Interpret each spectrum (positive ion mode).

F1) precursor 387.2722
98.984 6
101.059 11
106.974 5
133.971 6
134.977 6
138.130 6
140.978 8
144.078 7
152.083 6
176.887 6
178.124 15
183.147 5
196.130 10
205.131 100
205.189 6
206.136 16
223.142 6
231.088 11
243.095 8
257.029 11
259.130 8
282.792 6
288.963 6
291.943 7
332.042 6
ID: The ion is C20H36N4NaO2+. This scan alone may not settle the call. (p = 0.90). Retention time: 226 s.
Peak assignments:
- 101.059 C5H9O2+
- 178.124 C11H16NO+
- 183.147 C8H20N2NaO+
- 196.130 C9H19NNaO2+
- 205.131 C10H18N2NaO+
- 205.189 C10H25N2O2+

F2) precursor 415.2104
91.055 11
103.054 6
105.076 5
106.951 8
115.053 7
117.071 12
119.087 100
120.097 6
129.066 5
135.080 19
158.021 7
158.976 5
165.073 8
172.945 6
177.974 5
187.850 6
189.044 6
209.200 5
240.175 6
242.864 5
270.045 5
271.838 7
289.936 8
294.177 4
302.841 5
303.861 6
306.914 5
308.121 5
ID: Best ion formula, uncertain: C24H31O6+. (p = 0.58). Retention time: 352 s.
Structure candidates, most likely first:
- Dimethyldibenzylidene sorbitol, Cc1ccc(C2OC3COC(c4ccc(C)c(C)c4)OC3C(C(O)CO)O2)cc1C as [M+H]+ (18%)
- CCc1ccc(C2OC3COC(c4ccc(CC)cc4)OC3C(C(O)CO)O2)cc1 as [M+H]+ (8%)
- Schizandrin, COc1cc2c(c(OC)c1OC)-c1c(cc(OC)c(OC)c1OC)CC(C)(O)C(C)C2 as [M+H-H2O]+ (3%)
- something else (71%)
Peak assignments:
- 91.055 C7H7+
- 103.054 C8H7+
- 115.053 C9H7+
- 117.071 C9H9+
- 119.087 C9H11+
- 135.080 C9H11O+

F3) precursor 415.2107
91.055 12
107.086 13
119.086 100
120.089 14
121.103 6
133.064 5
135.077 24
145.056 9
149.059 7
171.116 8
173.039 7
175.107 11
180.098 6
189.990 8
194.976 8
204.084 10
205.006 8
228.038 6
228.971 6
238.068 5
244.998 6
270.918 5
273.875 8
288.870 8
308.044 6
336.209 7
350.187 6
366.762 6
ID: C24H31O6+; most likely C24H30O6 as [M+H]+. No structure assigned. (p = 0.82). Retention time: 354 s.
Peak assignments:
- 91.055 C7H7+
- 107.086 C8H11+
- 119.086 C9H11+
- 133.064 C9H9O+
- 149.059 C9H9O2+
- 171.116 C13H15+

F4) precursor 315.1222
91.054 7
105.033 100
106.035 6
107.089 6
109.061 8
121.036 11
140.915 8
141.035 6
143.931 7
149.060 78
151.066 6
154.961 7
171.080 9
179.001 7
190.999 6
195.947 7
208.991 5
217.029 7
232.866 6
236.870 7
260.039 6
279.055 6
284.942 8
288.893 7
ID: Likely Diethylene glycol dibenzoate, O=C(OCCOCCOC(=O)c1ccccc1)c1ccccc1 (C18H18O5, [M+H]+). Class: Benzene and substituted derivatives. (p = 0.81). Retention time: 367 s.
Structure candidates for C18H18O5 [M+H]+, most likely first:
- Diethylene glycol dibenzoate, O=C(OCCOCCOC(=O)c1ccccc1)c1ccccc1 (81%)
- 2-[2-(2-benzoyloxyethoxy)ethyl]benzoic acid, O=C(OCCOCCc1ccccc1C(=O)O)c1ccccc1 (10%)
- something else (9%)
Peak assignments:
- 91.054 C7H7+
- 105.033 C7H5O+ benzoyl
- 149.060 C9H9O2+
- 171.080 C12H11O+

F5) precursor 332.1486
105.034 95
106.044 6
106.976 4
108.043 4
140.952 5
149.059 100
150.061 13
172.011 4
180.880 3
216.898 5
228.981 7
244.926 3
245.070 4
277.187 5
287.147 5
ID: Likely Diethylene glycol dibenzoate, O=C(OCCOCCOC(=O)c1ccccc1)c1ccccc1 (C18H18O5, [M+NH4]+). Class: Benzene and substituted derivatives. This scan alone may not settle the call. (p = 0.85). Retention time: 370 s.
Structure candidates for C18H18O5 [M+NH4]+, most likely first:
- Diethylene glycol dibenzoate, O=C(OCCOCCOC(=O)c1ccccc1)c1ccccc1 (85%)
- something else (15%)
Peak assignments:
- 105.034 C7H5O+ benzoyl
- 149.059 C9H9O2+

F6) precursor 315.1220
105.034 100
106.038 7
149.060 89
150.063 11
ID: Likely Diethylene glycol dibenzoate, O=C(OCCOCCOC(=O)c1ccccc1)c1ccccc1 (C18H18O5, [M+H]+). (p = 0.83). Retention time: 382 s.
Structure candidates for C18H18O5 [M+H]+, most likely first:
- Diethylene glycol dibenzoate, O=C(OCCOCCOC(=O)c1ccccc1)c1ccccc1 (83%)
- something else (17%)
Peak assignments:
- 105.034 C7H5O+ benzoyl
- 149.060 C9H9O2+

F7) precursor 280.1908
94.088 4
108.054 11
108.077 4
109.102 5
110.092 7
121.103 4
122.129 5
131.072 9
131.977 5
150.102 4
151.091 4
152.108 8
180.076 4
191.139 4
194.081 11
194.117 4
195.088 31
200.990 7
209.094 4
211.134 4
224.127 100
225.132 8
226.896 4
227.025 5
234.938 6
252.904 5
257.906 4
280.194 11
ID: C16H26NO3+; most likely C16H25NO3 as [M+H]+. No structure assigned. (p = 0.86). Retention time: 395 s.
Structure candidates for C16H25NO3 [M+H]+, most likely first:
- Axomadol, COc1cccc(C2(O)CC(O)CCC2CN(C)C)c1 (14%)
- something else (86%)
Peak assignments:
- 109.102 C8H13+
- 152.108 C9H14NO+
- 194.081 C10H12NO3+
- 194.117 C11H16NO2+
- 224.127 C12H18NO3+

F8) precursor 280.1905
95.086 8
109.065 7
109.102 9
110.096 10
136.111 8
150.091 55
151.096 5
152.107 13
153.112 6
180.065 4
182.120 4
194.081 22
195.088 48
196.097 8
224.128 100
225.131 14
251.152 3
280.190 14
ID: C16H26NO3+; most likely C16H25NO3 as [M+H]+. No structure assigned. (p = 0.90). Retention time: 401 s.
Peak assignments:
- 95.086 C7H11+
- 109.065 C7H9O+
- 109.102 C8H13+
- 110.096 C7H12N+
- 136.111 C9H14N+
- 150.091 C9H12NO+
- 152.107 C9H14NO+
- 194.081 C10H12NO3+
- 196.097 C10H14NO3+
- 224.128 C12H18NO3+
- 280.190 C16H26NO3+ (precursor)

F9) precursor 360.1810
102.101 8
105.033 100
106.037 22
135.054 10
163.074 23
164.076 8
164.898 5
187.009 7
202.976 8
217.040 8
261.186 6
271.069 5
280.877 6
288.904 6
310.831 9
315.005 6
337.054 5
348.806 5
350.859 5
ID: Best ion formula, uncertain: C20H26NO5+. (p = 0.57). Retention time: 421 s.
Peak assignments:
- 105.033 C7H5O+
- 163.074 C10H11O2+
- 261.186 C17H25O2+

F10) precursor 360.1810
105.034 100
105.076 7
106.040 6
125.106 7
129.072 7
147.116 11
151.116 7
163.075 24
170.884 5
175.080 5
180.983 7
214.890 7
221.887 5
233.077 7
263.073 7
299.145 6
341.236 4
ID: Best ion formula, uncertain: C20H26NO5+. This ion alone may not settle the call. (p = 0.86). Retention time: 423 s.
Peak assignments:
- 105.034 C7H5O+
- 147.116 C11H15+
- 163.075 C10H11O2+

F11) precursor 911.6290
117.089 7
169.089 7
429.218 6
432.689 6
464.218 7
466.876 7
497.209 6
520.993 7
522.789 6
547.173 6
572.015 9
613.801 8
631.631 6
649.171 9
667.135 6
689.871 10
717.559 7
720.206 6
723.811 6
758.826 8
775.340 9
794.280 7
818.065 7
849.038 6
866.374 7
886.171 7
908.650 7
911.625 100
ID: Best ion formula, uncertain: C45H92NaO16+. This ion alone may not settle the call. Retention time: 424 s.

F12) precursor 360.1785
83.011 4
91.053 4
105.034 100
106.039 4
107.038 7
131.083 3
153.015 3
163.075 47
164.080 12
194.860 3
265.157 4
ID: Best ion formula, uncertain: C20H26NO5+. This ion alone may not settle the call. (p = 0.82). Retention time: 428 s.
Peak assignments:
- 91.053 C7H7+
- 105.034 C7H5O+
- 163.075 C10H11O2+

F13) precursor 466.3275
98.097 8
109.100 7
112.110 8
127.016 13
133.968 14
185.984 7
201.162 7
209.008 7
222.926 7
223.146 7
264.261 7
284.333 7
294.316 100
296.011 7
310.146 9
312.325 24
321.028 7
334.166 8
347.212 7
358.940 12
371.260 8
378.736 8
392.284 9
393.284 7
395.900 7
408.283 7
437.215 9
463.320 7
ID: A weak lead: LPE O-18:1, C23H48NO6P, [M+H]+. (p = 0.61). Retention time: 452 s.
Peak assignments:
- 98.097 C6H12N+
- 109.100 C8H13+
- 127.016 C2H8O4P+
- 201.162 C15H21+
- 284.333 C19H42N+
- 294.316 C20H40N+
- 312.325 C20H42NO+
- 408.283 C20H43NO5P+

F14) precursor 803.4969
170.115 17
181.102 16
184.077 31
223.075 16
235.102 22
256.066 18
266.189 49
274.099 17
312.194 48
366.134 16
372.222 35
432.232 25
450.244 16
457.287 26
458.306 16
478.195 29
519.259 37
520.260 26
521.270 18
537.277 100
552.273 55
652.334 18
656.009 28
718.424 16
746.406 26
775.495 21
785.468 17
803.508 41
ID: Best ion formula, uncertain: C42H78KNaO8P+. This ion alone may not settle the call. (p = 0.59). Retention time: 486 s.
Peak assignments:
- 181.102 C14H13+
- 223.075 C15H11O2+
- 775.495 C41H78KNaO7P+

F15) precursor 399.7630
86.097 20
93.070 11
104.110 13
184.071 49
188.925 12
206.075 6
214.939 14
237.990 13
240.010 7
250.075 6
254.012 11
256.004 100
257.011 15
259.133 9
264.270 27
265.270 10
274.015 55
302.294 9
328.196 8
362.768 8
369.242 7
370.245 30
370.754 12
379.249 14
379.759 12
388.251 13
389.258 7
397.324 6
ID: Fragments with one fitting formula: 93.070 C7H9+, 86.097 C5H12N+. Formula: undetermined. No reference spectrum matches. Retention time: 488 s.

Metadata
Organism or sample type: Homo sapiens
Mass spectrometer: maXis
Method: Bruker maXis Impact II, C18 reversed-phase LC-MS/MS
Extract: ethyl acetate and methanol
Material: sputum
Clinical group: cystic fibrosis
Dataset: Longitudinal CF Sputum Samples
Keywords: Cystic Fibrosis
Repository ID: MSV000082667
